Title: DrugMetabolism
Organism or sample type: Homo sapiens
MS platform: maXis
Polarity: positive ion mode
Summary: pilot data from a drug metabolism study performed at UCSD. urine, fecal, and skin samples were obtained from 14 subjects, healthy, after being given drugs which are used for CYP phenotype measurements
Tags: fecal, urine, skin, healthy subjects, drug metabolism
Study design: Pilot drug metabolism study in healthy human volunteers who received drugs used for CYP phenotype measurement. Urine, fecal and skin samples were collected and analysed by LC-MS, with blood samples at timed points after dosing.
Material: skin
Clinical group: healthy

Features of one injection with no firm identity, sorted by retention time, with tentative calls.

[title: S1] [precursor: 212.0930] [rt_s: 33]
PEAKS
87.040=6
105.029=16
110.069=6
113.066=6
118.976=6
125.054=6
126.052=29
149.058=100 [C9H9O2+ loss of CH5NO2]
150.060=8
153.060=5
170.917=7
173.001=8
185.102=5
191.005=5
195.073=6
202.043=5
203.110=6
212.091=54 [C10H14NO4+ precursor]
Call: Tentative composition C10H14NO4+.
Possible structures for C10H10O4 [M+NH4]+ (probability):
  2-formyloxyethyl benzoate, O=COCCOC(=O)c1ccccc1 (in silico) 0.15
  something else 0.85

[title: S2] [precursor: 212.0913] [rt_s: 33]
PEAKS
100.968=6
105.029=30
111.077=6
113.021=6
126.053=12
136.955=7
149.029=6
149.058=100 [C9H9O2+ loss of CH5NO2]
150.059=16
153.051=7
160.988=6
177.020=6
191.005=8
195.079=6
196.151=7
200.004=10
209.018=6
212.091=72 [C10H14NO4+ precursor]
Call: Tentative composition C10H14NO4+.

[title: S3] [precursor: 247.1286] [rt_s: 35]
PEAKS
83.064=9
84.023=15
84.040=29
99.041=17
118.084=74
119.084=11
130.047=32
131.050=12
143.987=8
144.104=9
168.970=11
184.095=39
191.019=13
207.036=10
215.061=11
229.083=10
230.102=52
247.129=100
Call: Tentative composition C10H19N2O5+.

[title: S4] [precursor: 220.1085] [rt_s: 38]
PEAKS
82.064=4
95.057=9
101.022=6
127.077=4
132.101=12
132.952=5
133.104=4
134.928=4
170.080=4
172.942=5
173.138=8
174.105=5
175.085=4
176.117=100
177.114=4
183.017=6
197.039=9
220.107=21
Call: Mass differences fit CO2 to 176.117. Candidate ion formulas, none certain: C11H14N3O2+, score 0.52. Top candidate: [M+H]+ of C11H13N3O2. Assuming C11H14N3O2+: peaks explained: 176.117 C10H14N3+, 175.085 C10H11N2O+, 82.064 C5H8N+.

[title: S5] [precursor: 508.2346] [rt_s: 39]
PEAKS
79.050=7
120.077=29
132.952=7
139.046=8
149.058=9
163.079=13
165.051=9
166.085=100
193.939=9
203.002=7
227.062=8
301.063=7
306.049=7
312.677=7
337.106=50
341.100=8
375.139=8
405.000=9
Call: Candidate ion formulas, none certain: C24H39NNaO7S+, score 0.09.

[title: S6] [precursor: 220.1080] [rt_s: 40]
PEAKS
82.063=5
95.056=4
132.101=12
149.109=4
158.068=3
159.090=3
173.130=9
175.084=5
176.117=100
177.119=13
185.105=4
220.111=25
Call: Mass differences fit CO2 to 176.117. Candidate ion formulas, none certain: C11H14N3O2+, score 0.25.

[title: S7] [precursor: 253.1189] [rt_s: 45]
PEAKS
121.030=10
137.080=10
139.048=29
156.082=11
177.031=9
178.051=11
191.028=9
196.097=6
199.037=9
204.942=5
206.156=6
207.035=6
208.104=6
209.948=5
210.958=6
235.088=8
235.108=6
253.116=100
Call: Tentative composition C12H17N2O4+. This scan alone may not settle the call.

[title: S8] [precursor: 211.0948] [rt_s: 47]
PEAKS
98.019=7
103.071=6
105.031=19
106.032=5
135.069=5
143.994=6
149.059=100 [C9H9O2+ loss of C2H6O2]
150.070=5
165.880=4
167.030=5
167.066=6
174.097=6
174.982=6
176.970=5
178.922=7
181.088=7
187.078=5
211.097=16 [C11H15O4+ precursor]
Call: Likely 2-(2-Hydroxyethoxy)ethyl benzoate, O=C(OCCOCCO)c1ccccc1 (C11H14O4, [M+H]+). Class: Benzene and substituted derivatives. This scan alone may not settle the call.
Possible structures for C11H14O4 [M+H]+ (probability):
  2-(2-Hydroxyethoxy)ethyl benzoate, O=C(OCCOCCO)c1ccccc1 0.77
  something else 0.23

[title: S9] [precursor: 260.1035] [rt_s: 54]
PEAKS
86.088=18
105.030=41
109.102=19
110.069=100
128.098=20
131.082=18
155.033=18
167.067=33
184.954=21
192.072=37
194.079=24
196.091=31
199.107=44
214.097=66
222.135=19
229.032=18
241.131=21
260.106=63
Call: Mass differences fit CH2O2 to 214.097. Low-mass fragments fit 109.102 C8H13+.

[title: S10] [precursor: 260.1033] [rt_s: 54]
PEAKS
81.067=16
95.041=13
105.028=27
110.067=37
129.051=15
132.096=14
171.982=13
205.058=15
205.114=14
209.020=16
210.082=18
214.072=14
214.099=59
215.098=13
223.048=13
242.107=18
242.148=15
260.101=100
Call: Tentatively 2-benzamido-3-(1H-imidazol-5-yl)propanoic acid, O=C(NC(Cc1cnc[nH]1)C(=O)O)c1ccccc1 or a related isomer (C13H13N3O3, [M+H]+).

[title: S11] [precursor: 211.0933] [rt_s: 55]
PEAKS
105.031=64 [C5H6NaO+]
106.035=9
120.964=9
120.996=9
121.039=9
129.022=10
141.102=8
149.057=100 [C7H10NaO2+ loss of C2H6O2]
150.061=5
164.074=11
176.110=9
187.028=6
189.089=9
195.076=6
205.042=13
Call: Tentative composition C9H16NaO4+. This scan alone may not settle the call.

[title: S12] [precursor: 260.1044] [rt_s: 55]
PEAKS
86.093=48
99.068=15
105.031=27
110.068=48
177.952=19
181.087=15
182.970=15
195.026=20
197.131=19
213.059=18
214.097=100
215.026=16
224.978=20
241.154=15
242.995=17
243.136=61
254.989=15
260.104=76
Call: Tentative composition C13H14N3O3+. This scan alone may not settle the call.

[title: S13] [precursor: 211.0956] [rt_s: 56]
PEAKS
85.095=8
93.025=4
100.028=5
105.032=13 [C7H5O+]
125.986=6
149.059=100 [C9H9O2+ loss of C2H6O2]
150.057=14
152.095=6
163.089=5
186.962=17
187.026=6
191.083=5
195.117=12
202.998=5
205.036=6
209.107=5
211.095=64 [C11H15O4+ precursor]
Call: Tentatively 2-(2-Hydroxyethoxy)ethyl benzoate, O=C(OCCOCCO)c1ccccc1 (C11H14O4, [M+H]+). Class: Benzene and substituted derivatives. This scan alone may not settle the call.
Possible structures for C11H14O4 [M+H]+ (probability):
  2-(2-Hydroxyethoxy)ethyl benzoate, O=C(OCCOCCO)c1ccccc1 0.58
  something else 0.42

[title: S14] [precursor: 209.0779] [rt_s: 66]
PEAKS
81.065=8
83.044=8
105.029=38 [C5H6NaO+]
109.097=9
124.025=7
141.085=13
147.041=9 [C7H8NaO2+ loss of C2H6O2]
149.057=100 [C7H10NaO2+ loss of C2H4O2]
164.068=6
165.082=7
167.103=6
180.001=11
186.970=8
188.980=7
192.050=8
193.079=8
199.934=6
205.002=6
Call: Tentative composition C9H14NaO4+. This scan alone may not settle the call.

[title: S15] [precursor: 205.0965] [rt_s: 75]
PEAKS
114.052=4
132.043=3
132.082=9 [C9H10N+ loss of C2H3NO2]
145.081=3
146.058=27 [C9H8NO+ loss of C2H5NO]
151.078=3
160.073=4
161.051=4
162.075=5
169.084=3
187.095=6
188.070=100 [C11H10NO2+ loss of NH3]
189.074=11
195.054=4
205.098=7 [C11H13N2O2+ precursor]
Call: Likely Tryptophan, NC(Cc1c[nH]c2ccccc12)C(=O)O (C11H12N2O2, [M+H]+). Class: Indoles and derivatives. This scan alone may not settle the call.
Possible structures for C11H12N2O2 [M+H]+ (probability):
  Tryptophan, NC(Cc1c[nH]c2ccccc12)C(=O)O 0.87
  something else 0.13

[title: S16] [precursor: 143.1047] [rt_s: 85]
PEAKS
83.047=6 [C3H8NaO+ loss of C3H8O]
83.082=6
85.061=10
97.101=7
106.940=6
107.083=35
117.952=4
125.093=100 [C6H14NaO+ loss of H2O]
126.092=10
143.105=77 [C6H16NaO2+ precursor]
Call: Tentative composition C6H16NaO2+. This ion alone may not settle the call.

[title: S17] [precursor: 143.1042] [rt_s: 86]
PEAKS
81.066=2
83.082=3
84.042=3
85.061=10
86.063=3
97.097=14
107.082=18
115.046=2
115.086=2
120.043=2
125.058=2
125.094=56 [C6H14NaO+ loss of H2O]
126.098=4
143.104=100 [C6H16NaO2+ precursor]
Call: Tentative composition C6H16NaO2+. This ion alone may not settle the call.

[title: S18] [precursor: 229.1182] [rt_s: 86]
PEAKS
84.042=8
115.082=8
116.065=13
118.085=27 [C5H12NO2+]
138.087=7
145.924=8
149.064=14
150.059=9
155.122=9
163.938=14
171.968=8
173.128=8 [C8H17N2O2+ loss of C2O2]
183.110=100 [C9H15N2O2+ loss of CH2O2]
184.112=8
204.963=8
206.986=8
211.103=9
229.119=65 [C10H17N2O4+ precursor]
Call: C10H17N2O4+; most likely C10H16N2O4 as [M+H]+. No structure assigned. Class: Carboxylic acids and derivatives.
Possible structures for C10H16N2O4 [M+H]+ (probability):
  Pyroglutamylvaline, CC(C)C(NC(=O)C1CCC(=O)N1)C(=O)O 0.34
  something else 0.66

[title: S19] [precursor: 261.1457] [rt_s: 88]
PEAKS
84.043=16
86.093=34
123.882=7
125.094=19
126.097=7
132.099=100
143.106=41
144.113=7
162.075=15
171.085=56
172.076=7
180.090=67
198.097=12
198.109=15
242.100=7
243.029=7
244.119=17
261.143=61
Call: Tentative composition C11H21N2O5+.

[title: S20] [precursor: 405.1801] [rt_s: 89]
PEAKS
127.144=6
180.088=5
189.122=6 [C8H17N2O3+]
199.063=20
208.077=6 [C14H10NO+]
217.072=39
229.125=6
233.053=11 [C11H9N2O4+]
235.086=32 [C15H11N2O+]
244.054=8
245.071=78 [C16H9N2O+]
259.171=6
263.081=100 [C16H11N2O2+]
312.013=5
315.052=6
341.159=11
359.177=50 [C23H23N2O2+ loss of CH2O2]
360.087=8
Call: Tentative composition C24H25N2O4+. This scan alone may not settle the call.

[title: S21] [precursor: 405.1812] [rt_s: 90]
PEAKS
197.052=8
199.061=13
217.073=17 [C15H9N2+]
218.072=10
227.059=10
235.086=11 [C15H11N2O+]
245.070=100 [C16H9N2O+]
248.062=8
253.071=8
263.081=92
264.082=17
287.111=8
295.005=9
303.080=13
323.156=8 [C23H19N2+ loss of CH6O4]
341.168=11
359.173=40 [C23H23N2O2+ loss of CH2O2]
360.134=8
Call: Tentative composition C24H25N2O4+. This scan alone may not settle the call.

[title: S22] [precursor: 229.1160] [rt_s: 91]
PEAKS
84.041=41
86.091=20
114.089=9 [C6H12NO+]
116.068=23 [C5H10NO2+]
118.084=31 [C5H12NO2+]
119.090=8
143.104=9
149.059=24 [C9H9O2+ loss of CH8N2O2]
155.093=8
163.946=11
183.090=8
183.112=97 [C9H15N2O2+ loss of CH2O2]
184.113=11
186.953=14
203.046=9
203.997=11
211.093=21
229.119=100 [C10H17N2O4+ precursor]
Call: C10H17N2O4+; most likely C10H16N2O4 as [M+H]+. No structure assigned. Class: Carboxylic acids and derivatives. This scan alone may not settle the call.
Possible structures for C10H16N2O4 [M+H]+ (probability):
  Pyroglutamylvaline, CC(C)C(NC(=O)C1CCC(=O)N1)C(=O)O 0.36
  something else 0.64

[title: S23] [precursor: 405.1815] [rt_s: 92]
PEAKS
180.089=6
199.064=28
217.073=45 [C15H9N2+]
227.061=12
235.085=17 [C15H11N2O+]
245.070=100 [C16H9N2O+]
247.090=9
248.049=5
257.252=7
263.080=70 [C16H11N2O2+]
264.076=8
273.064=5 [C17H9N2O2+]
303.091=5
311.012=5
334.063=5
353.881=5
359.176=24 [C23H23N2O2+ loss of CH2O2]
361.180=6
Call: Tentative composition C24H25N2O4+. This scan alone may not settle the call.

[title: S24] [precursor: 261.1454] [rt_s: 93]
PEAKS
86.092=9
125.095=4
130.045=5
132.099=14
143.105=28 [C8H15O2+]
144.061=3
162.077=8 [C6H12NO4+ loss of C5H9NO]
171.084=48
175.989=3
180.089=100
198.116=5
199.064=6
214.084=4
217.074=8
243.023=7
244.116=9 [C11H18NO5+ loss of NH3]
Call: Tentatively gamma-Glutamylleucine, CC(C)CC(NC(=O)CCC(N)C(=O)O)C(=O)O or a related isomer (C11H20N2O5, [M+H]+). Class: Carboxylic acids and derivatives.
Possible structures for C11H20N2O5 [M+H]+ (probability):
  gamma-Glutamylleucine, CC(C)CC(NC(=O)CCC(N)C(=O)O)C(=O)O 0.14
  gamma-Glu-Ile, CCC(C)C(NC(=O)CCC(N)C(=O)O)C(=O)O 0.10
  2-[[(4S)-4-amino-4-carboxybutanoyl]amino]hexanoic acid, CCCCC(NC(=O)CCC(N)C(=O)O)C(=O)O 0.05
  something else 0.71

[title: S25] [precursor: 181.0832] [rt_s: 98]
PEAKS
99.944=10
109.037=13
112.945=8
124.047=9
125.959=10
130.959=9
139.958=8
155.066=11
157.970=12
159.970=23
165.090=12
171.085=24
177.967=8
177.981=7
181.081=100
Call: Reads as inorganic or metal-containing ion. This scan alone may not settle the call.
